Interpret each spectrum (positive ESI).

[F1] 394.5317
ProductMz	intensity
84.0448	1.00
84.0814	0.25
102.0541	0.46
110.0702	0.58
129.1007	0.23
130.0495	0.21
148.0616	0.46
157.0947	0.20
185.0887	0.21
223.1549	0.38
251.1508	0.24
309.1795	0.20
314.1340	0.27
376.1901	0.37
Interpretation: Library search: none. No formula scored well. Small ions: 130.0495 C5H8NO3+, 102.0541 C4H8NO2+, 84.0814 C5H10N+, 84.0448 C4H6NO+. Often a marker: 84.0814 (lysine or pipecolate immonium), 84.0448 (glutamate or glutamine fragment); isomers are possible. Retention time: 61 s.

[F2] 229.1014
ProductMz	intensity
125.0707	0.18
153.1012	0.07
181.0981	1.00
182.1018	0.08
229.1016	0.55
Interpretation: Ion formula C10H17N2O2S+; adduct and structure open. This scan alone may not settle the call. Retention time: 103 s.

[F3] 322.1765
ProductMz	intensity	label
120.0809	0.99	C8H10N+
121.0860	0.08
219.1509	1.00
220.1547	0.26
223.1095	0.99	C14H13N3+•
224.1162	0.10	C14H14N3+ loss of C2H10O4
247.1440	0.29	C14H19N2O2+ loss of C2H5NO2
Interpretation: Ion formula C16H24N3O4+; adduct and structure open. Class: Polypeptides. Retention time: 69 s.

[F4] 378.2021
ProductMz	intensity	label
116.0717	0.89
117.0731	0.07
120.0826	0.06
136.0759	1.00	C8H10NO+
137.0812	0.09
169.1347	0.05
235.1431	0.73	C13H19N2O2+
236.1036	0.05
236.1505	0.17	C13H20N2O2+•
240.0932	0.05
263.1383	0.26	C14H19N2O3+
264.1433	0.08
279.1347	0.07	C14H19N2O4+ loss of C5H9NO
335.1019	0.09
Interpretation: [M+H]+ of C19H27N3O5; probably Tyr-Val-Pro, CC(C)C(NC(=O)C(N)Cc1ccc(O)cc1)C(=O)N1CCCC1C(=O)O or a near isomer. Class: Carboxylic acids and derivatives. Retention time: 81 s.
Possible structures for C19H27N3O5 [M+H]+ (probability): 0.74 Tyr-Val-Pro, CC(C)C(NC(=O)C(N)Cc1ccc(O)cc1)C(=O)N1CCCC1C(=O)O; 0.26 not listed

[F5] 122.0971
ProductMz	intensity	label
79.0580	0.07
80.0619	0.05
80.9940	0.04
89.9393	0.05
95.0478	0.04
105.0351	0.04
105.0689	1.00	C8H9+ loss of NH3
106.0719	0.07
122.0955	0.12	C8H12N+ precursor
Interpretation: Ion formula C8H12N+; adduct and structure open. This scan alone may not settle the call. Retention time: 68 s.

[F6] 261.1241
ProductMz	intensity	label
107.0489	0.17	C7H7O+
108.0517	0.02
113.0711	0.02	C5H9N2O+
119.0500	0.02	C8H7O+
136.0766	0.23
137.0797	0.03
147.0446	0.02	C9H7O2+
154.0740	0.05	C7H10N2O2+•
155.0816	0.10	C7H11N2O2+
188.0719	0.01
188.1057	0.01	C12H14NO+ loss of C2H3NO2
205.0968	0.02	C11H13N2O2+ loss of C3H4O
233.1291	0.06	C13H17N2O2+ loss of CO
261.1242	1.00	C14H17N2O3+ precursor
Interpretation: [M+H]+ of C14H16N2O3: cyclo(tyrosyl-prolyl), O=C1NC(Cc2ccc(O)cc2)C(=O)N2CCCC12, or an isomer much like it. Class: Carboxylic acids and derivatives. Retention time: 78 s.
Possible structures for C14H16N2O3 [M+H]+ (probability): 0.95 cyclo(tyrosyl-prolyl), O=C1NC(Cc2ccc(O)cc2)C(=O)N2CCCC12; 0.05 not listed

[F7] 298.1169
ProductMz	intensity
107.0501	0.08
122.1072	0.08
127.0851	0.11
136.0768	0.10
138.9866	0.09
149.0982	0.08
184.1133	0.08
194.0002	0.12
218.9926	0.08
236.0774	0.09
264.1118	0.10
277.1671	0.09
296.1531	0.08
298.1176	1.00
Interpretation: Ion formula C14H17N3NaO3+; adduct and structure open. This ion alone may not settle the call. Retention time: 67 s.

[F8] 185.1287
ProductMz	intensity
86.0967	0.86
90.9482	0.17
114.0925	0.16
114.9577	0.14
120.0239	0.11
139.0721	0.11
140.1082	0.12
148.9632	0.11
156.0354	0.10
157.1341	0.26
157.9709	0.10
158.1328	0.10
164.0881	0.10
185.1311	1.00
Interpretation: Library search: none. No formula scored well. Neutral losses: CO to 157.1341. Small ions: 157.1341 C8H17N2O+, 86.0967 C5H12N+. Often a marker: 86.0967 (leucine or isoleucine immonium); isomers are possible. Retention time: 110 s.

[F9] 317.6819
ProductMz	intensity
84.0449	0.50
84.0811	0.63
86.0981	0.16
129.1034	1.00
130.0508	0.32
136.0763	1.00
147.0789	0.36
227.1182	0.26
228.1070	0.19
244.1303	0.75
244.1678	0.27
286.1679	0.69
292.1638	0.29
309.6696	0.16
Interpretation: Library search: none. No formula scored well. Small ions: 84.0811 C5H10N+, 84.0449 C4H6NO+. Often a marker: 84.0811 (lysine or pipecolate immonium), 84.0449 (glutamate or glutamine fragment); isomers are possible. Retention time: 90 s.

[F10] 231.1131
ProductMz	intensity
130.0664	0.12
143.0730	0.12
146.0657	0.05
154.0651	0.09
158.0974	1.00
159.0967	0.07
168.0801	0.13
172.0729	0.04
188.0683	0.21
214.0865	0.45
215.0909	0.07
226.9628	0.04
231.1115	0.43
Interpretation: Ion formula C13H15N2O2+; adduct and structure open. This scan alone may not settle the call. Retention time: 96 s.

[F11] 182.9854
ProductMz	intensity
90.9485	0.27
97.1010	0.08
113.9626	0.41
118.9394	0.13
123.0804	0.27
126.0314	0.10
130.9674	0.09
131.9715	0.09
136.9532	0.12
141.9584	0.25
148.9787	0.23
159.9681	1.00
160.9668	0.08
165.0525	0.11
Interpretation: Likely inorganic or metal-containing ion. This scan alone may not settle the call. Retention time: 91 s.

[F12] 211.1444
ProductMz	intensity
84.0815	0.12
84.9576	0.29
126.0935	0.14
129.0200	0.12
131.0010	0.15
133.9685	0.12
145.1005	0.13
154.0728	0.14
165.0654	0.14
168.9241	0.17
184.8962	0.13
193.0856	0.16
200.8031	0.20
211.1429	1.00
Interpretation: Tentative composition C11H19N2O2+. Retention time: 95 s.

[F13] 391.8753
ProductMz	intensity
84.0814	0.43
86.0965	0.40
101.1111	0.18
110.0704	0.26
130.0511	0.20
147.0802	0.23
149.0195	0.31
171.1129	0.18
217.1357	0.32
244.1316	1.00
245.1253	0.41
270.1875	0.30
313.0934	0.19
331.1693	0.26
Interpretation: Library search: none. No formula scored well. Small ions: 86.0965 C5H12N+, 84.0814 C5H10N+. Often a marker: 86.0965 (leucine or isoleucine immonium), 84.0814 (lysine or pipecolate immonium); isomers are possible. Retention time: 82 s.

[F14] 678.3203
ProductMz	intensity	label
147.0757	0.13	C5H11N2O3+
165.0773	0.15	C7H9N4O+
189.0784	0.15	C11H11NO2+•
190.0618	0.39
193.0756	0.16	C13H9N2+
217.0743	0.16	C15H9N2+
235.0849	0.75	C15H11N2O+
244.1282	0.22
304.1046	0.72
322.1138	0.40
389.1942	0.13
417.1906	0.12
435.1953	0.14
678.3197	1.00	C29H44N9O10+ precursor
Interpretation: Tentative composition C29H44N9O10+. Retention time: 80 s.

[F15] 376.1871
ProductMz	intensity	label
116.0707	0.28	C5H10NO2+
136.0750	0.31	C8H10NO+
233.1298	1.00
234.1318	0.20
261.1247	0.51	C17H15N3+•
262.1271	0.07
279.1334	0.22	C14H19N2O4+ loss of C5H7NO
376.1847	0.15	C19H26N3O5+ precursor
Interpretation: Ion formula C19H26N3O5+; adduct and structure open. Retention time: 62 s.

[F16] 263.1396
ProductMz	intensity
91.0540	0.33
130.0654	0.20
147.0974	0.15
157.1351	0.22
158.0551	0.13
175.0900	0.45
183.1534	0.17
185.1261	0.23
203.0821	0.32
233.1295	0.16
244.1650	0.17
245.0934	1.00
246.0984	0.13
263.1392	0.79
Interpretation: Tentative composition C14H19N2O3+. This scan alone may not settle the call. Some main peaks are unassigned, so the spectrum may be mixed. Retention time: 63 s.

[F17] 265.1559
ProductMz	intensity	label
86.0968	0.05	C5H12N+
93.0700	0.07	C7H9+
103.0553	0.05
120.0794	1.00	C8H10N+
121.0844	0.11
135.1186	0.05
136.0707	0.06
188.1128	0.06
201.0516	0.05
209.0717	0.05
213.1163	0.05
219.1551	0.07
223.1360	0.04
265.1533	0.18	C14H21N2O3+ precursor
Interpretation: Tentatively Phenylalanylvaline, CC(C)C(NC(=O)C(N)Cc1ccccc1)C(=O)O or a related isomer (C14H20N2O3, [M+H]+). Class: Carboxylic acids and derivatives. Retention time: 75 s.

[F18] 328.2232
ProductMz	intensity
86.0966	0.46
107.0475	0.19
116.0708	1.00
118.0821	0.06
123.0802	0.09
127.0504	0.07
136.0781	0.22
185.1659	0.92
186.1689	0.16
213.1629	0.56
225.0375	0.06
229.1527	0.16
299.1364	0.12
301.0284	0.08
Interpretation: Ion formula C16H30N3O4+; adduct and structure open. This scan alone may not settle the call. Retention time: 105 s.

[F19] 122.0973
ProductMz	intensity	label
75.0266	0.05
82.0657	0.04	C5H8N+ loss of C3H4
97.0786	0.04
98.0203	0.06
99.0124	0.05
99.9494	0.09
105.0706	1.00	C8H9+ loss of NH3
106.0254	0.04
107.0199	0.05
122.0955	0.25	C8H12N+ precursor
Interpretation: Ion formula C8H12N+; adduct and structure open. This scan alone may not settle the call. Retention time: 100 s.

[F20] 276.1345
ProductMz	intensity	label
84.0435	0.18	C4H6NO+
120.0804	0.75	C8H10N+
121.0880	0.07
136.0435	0.05
186.0894	0.13	C12H12NO+ loss of C2H6N2O2
198.0953	0.06
219.0951	0.06
231.1121	0.79	C13H15N2O2+ loss of CH3NO
232.1058	0.07	C12H14N3O2+ loss of C2H4O
233.1258	0.11
259.1093	1.00
260.1050	0.07
269.1553	0.06
276.1317	0.06	C14H18N3O3+ precursor
Interpretation: Ion C14H18N3O3+, likely [M+H]+ of C14H17N3O3; structure open. This scan alone may not settle the call. Retention time: 65 s.

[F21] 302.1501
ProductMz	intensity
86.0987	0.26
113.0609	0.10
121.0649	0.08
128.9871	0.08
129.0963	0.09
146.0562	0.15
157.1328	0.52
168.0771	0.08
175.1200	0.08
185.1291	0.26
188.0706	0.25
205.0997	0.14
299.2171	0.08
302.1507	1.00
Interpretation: Ion formula C16H20N3O3+; adduct and structure open. This scan alone may not settle the call. Retention time: 103 s.

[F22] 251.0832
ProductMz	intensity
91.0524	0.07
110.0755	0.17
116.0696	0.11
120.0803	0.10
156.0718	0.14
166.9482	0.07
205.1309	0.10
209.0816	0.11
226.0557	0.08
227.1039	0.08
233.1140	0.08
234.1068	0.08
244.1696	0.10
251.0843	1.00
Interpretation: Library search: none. No formula scored well. Small ions: 120.0803 C8H10N+. Often a marker: 120.0803 (phenylalanine immonium); isomers are possible. Retention time: 105 s.

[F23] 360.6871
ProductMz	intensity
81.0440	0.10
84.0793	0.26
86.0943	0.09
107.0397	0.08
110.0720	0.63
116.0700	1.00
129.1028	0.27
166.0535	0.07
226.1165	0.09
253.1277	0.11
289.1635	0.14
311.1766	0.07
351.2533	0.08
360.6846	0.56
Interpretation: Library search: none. No formula scored well. Small ions: 129.1028 C6H13N2O+, 116.0700 C5H10NO2+, 81.0440 C4H5N2+. Retention time: 76 s.

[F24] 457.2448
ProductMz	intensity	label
107.0503	0.10
136.0757	0.18	C8H10NO+
154.0732	0.05
155.0804	0.06	C7H11N2O2+
169.1344	0.06
197.1285	0.37	C10H17N2O2+
198.1323	0.07
261.1240	1.00	C14H17N2O3+
262.1297	0.15
263.1294	0.05
360.6879	0.07
455.2256	0.04
Interpretation: Tentatively Mabetailiamide, CC(C)C1NC(=O)C2CCCN2C(=O)C(Cc2ccc(O)cc2)NC(=O)C2CCCN2C1=O or a related isomer (C24H32N4O5, [M+H]+). Class: Carboxylic acids and derivatives. Retention time: 87 s.
Possible structures for C24H32N4O5 [M+H]+ (probability): 0.58 Mabetailiamide, CC(C)C1NC(=O)C2CCCN2C(=O)C(Cc2ccc(O)cc2)NC(=O)C2CCCN2C1=O; 0.42 not listed

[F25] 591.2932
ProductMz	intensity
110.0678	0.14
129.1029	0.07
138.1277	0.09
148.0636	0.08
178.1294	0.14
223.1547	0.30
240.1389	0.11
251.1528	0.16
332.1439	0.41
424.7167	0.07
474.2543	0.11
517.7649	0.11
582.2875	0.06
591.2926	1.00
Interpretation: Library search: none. No formula scored well. Small ions: 138.1277 C9H16N+, 129.1029 C6H13N2O+. Retention time: 65 s.

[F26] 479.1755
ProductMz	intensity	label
167.1214	0.12
190.0432	0.08
249.1083	0.09
251.0374	0.09
251.0800	1.00
251.1387	0.10
252.0898	0.10
254.9435	0.09
270.1485	0.20
278.9742	0.09	C10H8NaO4S2+
282.1339	0.13	C15H24NS2+
284.1647	0.18
301.0292	0.10
355.9898	0.10
Interpretation: Tentative composition C20H32N4NaO4S2+. This scan alone may not settle the call. Retention time: 105 s.

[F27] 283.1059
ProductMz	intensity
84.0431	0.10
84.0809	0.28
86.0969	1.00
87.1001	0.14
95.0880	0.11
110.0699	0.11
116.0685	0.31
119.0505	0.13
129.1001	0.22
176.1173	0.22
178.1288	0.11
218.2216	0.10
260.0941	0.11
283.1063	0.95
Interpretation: Ion formula C14H16N2NaO3+; adduct and structure open. This ion alone may not settle the call. Retention time: 78 s.

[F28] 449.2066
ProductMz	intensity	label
104.0539	0.78
116.0705	0.56	C5H10NO2+
130.0864	0.34	C6H12NO2+
136.0783	0.27	C5H14NOS+
157.0977	0.28	C7H13N2O2+
173.0915	0.62	C7H13N2O3+
174.0941	0.21
175.1070	0.42	C7H15N2O3+
185.0929	0.70	C8H13N2O3+
203.1023	0.77	C8H15N2O4+
211.1449	0.20	C11H19N2O2+
247.1112	1.00	C10H19N2O3S+
248.1176	0.19
316.1347	0.58
Interpretation: [M+H]+ of C18H32N4O7S; probably CSCCC(NC(=O)C(NC(=O)C(N)C(C)O)C(C)O)C(=O)N1CCCC1C(=O)O or a near isomer. Class: Carboxylic acids and derivatives. Retention time: 90 s.
Possible structures for C18H32N4O7S [M+H]+ (probability): 0.74 CSCCC(NC(=O)C(NC(=O)C(N)C(C)O)C(C)O)C(=O)N1CCCC1C(=O)O; 0.26 not listed

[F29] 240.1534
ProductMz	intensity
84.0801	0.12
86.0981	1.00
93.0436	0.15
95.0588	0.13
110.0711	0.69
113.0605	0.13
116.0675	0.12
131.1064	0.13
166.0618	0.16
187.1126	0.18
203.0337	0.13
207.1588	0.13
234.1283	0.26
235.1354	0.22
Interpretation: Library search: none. No formula scored well. Small ions: 84.0801 C5H10N+. Retention time: 101 s.

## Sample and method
Organism listed for the study: Homo sapiens
Acquired on: maXis
This injection: strain: Clostridium sp. 7 2 43FAA; material: culture supernatant; method: C18 reverse phase, positive ESI, maXis Impact HD; medium: tryptic soy broth; extract: SPE, 100% methanol elution; setting: anaerobic
Title: HMP cultures full set
